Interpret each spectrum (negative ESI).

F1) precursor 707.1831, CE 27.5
87.009 (18, C3H3O3-), 96.960 (62), 125.025 (14, C6H5O3-), 179.071 (11, C10H11O3-), 265.072 (23, C13H13O6-), 277.072 (15, C14H13O6-), 295.083 (14, C14H15O7-), 305.067 (9, C15H13O7-), 401.108 (100, C17H21O11-), 402.113 (10)
Assignment: Best ion formula, uncertain: C32H35O18-.

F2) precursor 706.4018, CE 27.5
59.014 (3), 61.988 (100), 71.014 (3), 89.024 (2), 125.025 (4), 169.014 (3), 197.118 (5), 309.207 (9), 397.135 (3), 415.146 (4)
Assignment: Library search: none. Candidate ion formulas, none certain: C34H60NO14-, score 0.88. Assuming C34H60NO14-: assigned ions: 309.207 C18H29O4-, 197.118 C11H17O3-.

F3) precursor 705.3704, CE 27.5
59.014 (12, C2H3O2-), 61.988 (100), 71.014 (11, C3H3O2-), 125.024 (11, C6H5O3-), 165.129 (12, C11H17O-), 183.139 (82, C11H19O2-), 209.118 (80, C12H17O3-), 227.129 (16, C12H19O4-), 673.343 (83, C33H53O14- (CH4O lost)), 674.350 (18)
Assignment: Best ion formula, uncertain: C34H57O15-.

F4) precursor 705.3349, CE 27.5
59.014 (24, C2H3O2-), 61.988 (100), 71.014 (16, C3H3O2-), 89.024 (19, C3H5O3-), 101.025 (14, C4H5O3-), 125.024 (25, C6H5O3-), 169.014 (22, C7H5O5-), 289.181 (91, C18H25O3-), 397.135 (30, C15H25O12-), 415.145 (21, C15H27O13-)
Assignment: Composition C33H53O16-; not identified further.

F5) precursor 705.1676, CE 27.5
61.988 (37), 107.014 (12), 123.009 (18), 125.024 (76, C6H5O3-), 151.004 (9), 168.006 (11, C7H4O5-•), 169.014 (88, C7H5O5-), 401.145 (14, C18H25O10-), 553.154 (12), 705.164 (100, precursor)
Assignment: Best ion formula, uncertain: C32H33O18-.

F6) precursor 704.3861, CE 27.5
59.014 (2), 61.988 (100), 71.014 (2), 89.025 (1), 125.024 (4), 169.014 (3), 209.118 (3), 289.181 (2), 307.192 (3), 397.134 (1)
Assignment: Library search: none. Candidate ion formulas, none certain: C34H58NO14-, score 0.86.

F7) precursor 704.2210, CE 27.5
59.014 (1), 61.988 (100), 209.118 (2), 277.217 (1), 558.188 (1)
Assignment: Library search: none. Candidate ion formulas, none certain: C44H35NO6P-, score 0.10.

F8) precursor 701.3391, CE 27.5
93.035 (16, C6H5O-), 111.045 (13, C6H7O2-), 125.024 (76, C6H5O3-), 155.035 (20, C7H7O4-), 169.014 (99, C7H5O5-), 173.046 (22, C7H9O5-), 325.056 (15, C14H13O9-), 375.275 (64, C20H39O6-), 531.318 (14, C27H47O10-), 701.339 (100, precursor)
Assignment: Best ion formula, uncertain: C34H53O15-.

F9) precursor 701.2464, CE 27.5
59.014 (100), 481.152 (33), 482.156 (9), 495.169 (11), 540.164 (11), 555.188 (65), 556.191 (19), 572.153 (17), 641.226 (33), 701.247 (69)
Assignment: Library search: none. Candidate ion formulas, none certain: C34H39F2N4O8S-, score 0.50; C33H38FN4O12-, score 0.50. If right, neutral C34H40F2N4O8S, [M-H]-. Assuming C34H39F2N4O8S-: fragment formulas: 641.226 C32H35F2N4O6S-, 572.153 C27H27FN3O8S-, 59.014 C2H3O2-. Precursor loses C2H4O2 to 641.226, C6H10O4 to 555.188.

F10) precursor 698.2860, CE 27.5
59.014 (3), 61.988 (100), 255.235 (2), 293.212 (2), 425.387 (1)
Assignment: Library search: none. Candidate ion formulas, none certain: C29H48NO18-, score 0.13.

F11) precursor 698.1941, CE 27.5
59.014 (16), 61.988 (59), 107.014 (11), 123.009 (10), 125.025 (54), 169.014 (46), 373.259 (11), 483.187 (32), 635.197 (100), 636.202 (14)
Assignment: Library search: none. No confident formula. Small ions: 125.025 C6H5O3-, 59.014 C2H3O2-.

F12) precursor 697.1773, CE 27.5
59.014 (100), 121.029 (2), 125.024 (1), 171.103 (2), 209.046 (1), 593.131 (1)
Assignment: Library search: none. Candidate ion formulas, none certain: C34H33O16-, score 0.89. If right, neutral C34H34O16, [M-H]-. Small ions: 59.014 C2H3O2-.

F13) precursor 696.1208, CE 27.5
96.960 (51), 125.025 (58, C6H5O3-), 161.025 (24, C9H5O3-), 169.014 (100, C7H5O5-), 177.019 (14, C9H5O4-), 217.014 (11), 301.071 (20), 341.067 (7, C18H13O7-), 463.103 (11, C25H19O9-), 481.114 (19, C25H21O10-)
Assignment: Likely formula C32H27NO17 ([M-H]-, ion C32H26NO17-).

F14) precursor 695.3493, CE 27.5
85.029 (7, C4H5O2-), 113.996 (10, C4H2O4-•), 125.024 (21, C6H5O3-), 161.024 (9, C9H5O3-), 169.014 (40, C7H5O5-), 277.056 (9, C10H13O9-), 301.072 (7, C16H13O6-), 375.275 (79, C20H39O6-), 376.278 (9), 695.350 (100, precursor)
Assignment: Best ion formula, uncertain: C32H55O16-.

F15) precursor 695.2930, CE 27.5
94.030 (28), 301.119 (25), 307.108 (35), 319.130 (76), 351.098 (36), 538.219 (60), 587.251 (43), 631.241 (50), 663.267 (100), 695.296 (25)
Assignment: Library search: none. No confident formula. Precursor loses CH4O to 663.267. Small ions: 94.030 C5H4NO-.

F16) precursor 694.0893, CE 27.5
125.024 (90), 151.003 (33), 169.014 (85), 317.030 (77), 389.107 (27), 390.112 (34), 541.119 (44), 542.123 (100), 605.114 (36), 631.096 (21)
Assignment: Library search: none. No confident formula. Small ions: 125.024 C6H5O3-.

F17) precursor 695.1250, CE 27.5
71.014 (13, C3H3O2-), 115.004 (9, C4H3O4-), 121.030 (97, C7H5O2-), 122.033 (3), 125.024 (48, C6H5O3-), 169.014 (100, C7H5O5-), 170.018 (3), 237.040 (13, C11H9O6-), 305.066 (4), 457.077 (7, C22H17O11-)
Assignment: Best ion formula, uncertain: C33H27O17-.

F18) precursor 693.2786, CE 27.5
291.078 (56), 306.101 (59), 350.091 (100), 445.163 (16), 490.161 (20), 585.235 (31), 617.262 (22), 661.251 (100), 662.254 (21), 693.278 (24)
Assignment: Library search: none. No confident formula.

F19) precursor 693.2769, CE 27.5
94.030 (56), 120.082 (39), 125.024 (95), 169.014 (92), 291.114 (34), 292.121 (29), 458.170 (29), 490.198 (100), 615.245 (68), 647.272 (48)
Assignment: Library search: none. No confident formula. Precursor loses CH2O2 to 647.272, C8H13NO5 to 490.198. Small ions: 125.024 C6H5O3-, 120.082 C8H10N-, 94.030 C5H4NO-.

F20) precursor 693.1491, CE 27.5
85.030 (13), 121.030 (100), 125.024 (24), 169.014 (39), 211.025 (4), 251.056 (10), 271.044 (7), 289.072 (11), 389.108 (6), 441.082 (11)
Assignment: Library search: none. No confident formula. Small ions: 125.024 C6H5O3-, 85.030 C4H5O2-.

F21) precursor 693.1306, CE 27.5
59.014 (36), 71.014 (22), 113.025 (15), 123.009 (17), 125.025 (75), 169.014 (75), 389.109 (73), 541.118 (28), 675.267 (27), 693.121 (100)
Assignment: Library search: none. No confident formula. Small ions: 125.025 C6H5O3-, 113.025 C5H5O3-, 71.014 C3H3O2-, 59.014 C2H3O2-. Possible markers: 113.025 (hexuronic acid or hexose fragment).

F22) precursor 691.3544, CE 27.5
59.014 (17, C2H3O2-), 61.988 (13), 71.014 (14, C3H3O2-), 89.024 (11, C3H5O3-), 101.024 (11, C4H5O3-), 195.139 (8, C12H19O2-), 293.212 (100, C18H29O3-), 294.215 (10), 397.135 (24, C15H25O12-), 415.146 (26, C15H27O13-)
Assignment: Best ion formula, uncertain: C33H55O15-.

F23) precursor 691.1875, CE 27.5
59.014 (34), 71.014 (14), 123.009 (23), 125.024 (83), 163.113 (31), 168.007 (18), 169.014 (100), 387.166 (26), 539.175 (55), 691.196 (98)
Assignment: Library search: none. No confident formula. Small ions: 163.113 C11H15O-, 125.024 C6H5O3-, 71.014 C3H3O2-, 59.014 C2H3O2-.

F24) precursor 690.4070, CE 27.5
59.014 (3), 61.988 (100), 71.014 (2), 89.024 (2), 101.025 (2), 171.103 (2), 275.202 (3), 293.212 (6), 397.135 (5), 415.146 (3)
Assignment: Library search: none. Candidate ion formulas, none certain: C34H60NO13-, score 0.88. Assuming C34H60NO13-: fragment formulas: 397.135 C15H25O12-, 293.212 C18H29O3-.

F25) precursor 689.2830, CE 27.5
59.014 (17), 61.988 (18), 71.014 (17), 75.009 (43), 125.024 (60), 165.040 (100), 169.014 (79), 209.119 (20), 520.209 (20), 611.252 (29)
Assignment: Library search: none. No confident formula. Small ions: 125.024 C6H5O3-, 75.009 C2H3O3-, 71.014 C3H3O2-, 59.014 C2H3O2-.

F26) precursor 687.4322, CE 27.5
61.988 (11), 125.024 (14, C6H5O3-), 136.053 (22, C8H8O2-•), 149.061 (13, C9H9O2-), 165.092 (10, C10H13O2-), 169.015 (12, C7H5O5-), 177.020 (5, C9H5O4-), 205.123 (10), 465.359 (100, C28H49O5-), 466.361 (15)
Assignment: Best ion formula, uncertain: C36H63O12-.

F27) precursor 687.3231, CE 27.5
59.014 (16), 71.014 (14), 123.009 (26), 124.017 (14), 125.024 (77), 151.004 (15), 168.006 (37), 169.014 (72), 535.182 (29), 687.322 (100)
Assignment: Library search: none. No confident formula. Small ions: 125.024 C6H5O3-, 71.014 C3H3O2-, 59.014 C2H3O2-.

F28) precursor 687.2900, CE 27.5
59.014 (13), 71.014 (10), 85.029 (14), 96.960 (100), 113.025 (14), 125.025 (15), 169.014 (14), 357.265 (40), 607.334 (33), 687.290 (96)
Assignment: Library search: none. No confident formula. Precursor loses SO3 to 607.334. Small ions: 125.025 C6H5O3-, 113.025 C5H5O3-, 85.029 C4H5O2-, 71.014 C3H3O2-, 59.014 C2H3O2-.

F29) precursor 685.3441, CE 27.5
93.035 (13, C6H5O-), 111.045 (11, C6H7O2-), 125.024 (75, C6H5O3-), 155.035 (17, C7H7O4-), 169.014 (100, C7H5O5-), 173.045 (18, C7H9O5-), 325.056 (12, C14H13O9-), 359.280 (63, C20H39O5-), 515.323 (10, C27H47O9-), 685.343 (94, precursor)
Assignment: Best ion formula, uncertain: C34H53O14-.

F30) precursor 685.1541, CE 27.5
59.014 (13, C2H3O2-), 71.014 (12, C3H3O2-), 96.960 (12), 107.014 (9), 123.009 (10), 125.024 (74, C6H5O3-), 169.014 (100, C7H5O5-), 419.169 (11), 649.177 (79, C30H33O16- (HCl lost)), 650.180 (14)
Assignment: Likely formula C30H34O16 ([M+Cl]-, ion C30H34ClO16-).

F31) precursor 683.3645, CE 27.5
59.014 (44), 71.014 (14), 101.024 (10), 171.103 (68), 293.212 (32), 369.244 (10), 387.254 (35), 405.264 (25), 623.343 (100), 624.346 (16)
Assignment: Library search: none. No confident formula. Precursor loses C2H4O2 to 623.343. Small ions: 171.103 C9H15O3-, 101.024 C4H5O3-, 71.014 C3H3O2-, 59.014 C2H3O2-.

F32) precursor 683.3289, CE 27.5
93.035 (16, C6H5O-), 111.045 (14, C6H7O2-), 125.024 (77, C6H5O3-), 155.035 (17, C7H7O4-), 169.014 (100, C7H5O5-), 173.045 (22, C7H9O5-), 325.056 (16, C14H13O9-), 357.265 (55, C20H37O5-), 513.306 (13), 683.328 (93, precursor)
Assignment: Best ion formula, uncertain: C34H51O14-.

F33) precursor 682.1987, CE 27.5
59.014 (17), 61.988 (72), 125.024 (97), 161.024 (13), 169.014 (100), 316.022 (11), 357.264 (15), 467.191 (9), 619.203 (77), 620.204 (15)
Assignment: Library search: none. No confident formula. Small ions: 125.024 C6H5O3-, 59.014 C2H3O2-.

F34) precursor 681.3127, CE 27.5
93.035 (19, C6H5O-), 111.045 (16, C6H7O2-), 125.024 (79, C6H5O3-), 155.035 (21, C7H7O4-), 169.014 (100, C7H5O5-), 173.045 (25, C7H9O5-), 325.057 (19, C14H13O9-), 355.249 (64, C20H35O5-), 511.291 (17, C27H43O9-), 681.312 (88, precursor)
Assignment: Best ion formula, uncertain: C34H49O14-.

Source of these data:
Source given for the study: Calliandra haematocephala
Acquired on: Q Exactive
Study: Reference metabolome of Calliandra haematocephala, several tissues, redundant spectra removed
